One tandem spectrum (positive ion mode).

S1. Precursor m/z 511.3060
67.0551:51[C5H7+] 79.0550:71[C6H7+] 81.0343:18[C5H5O+] 81.0706:31[C6H9+] 91.0549:100[C7H7+] 93.0704:49[C7H9+] 95.0497:26[C6H7O+] 95.0861:24[C7H11+] 105.0704:44[C8H9+] 117.0703:37[C9H9+] 119.0859:47[C9H11+] 128.0624:19[C10H8+•] 129.0701:68[C10H9+] 143.0856:23[C11H11+] 147.0806:27[C10H11O+] 147.1169:20[C11H15+] 171.1170:25[C13H15+] 213.1276:29[C15H17O+]
Result: Best ion formula, uncertain: C31H43O6+. Estimated probability 0.81. CE 27.5.

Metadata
Source given for the study: Nephrolepis auriculata
Instrument: Q Exactive
Dataset: Reference metabolome of Nephrolepis auriculata, several tissues, redundant spectra removed
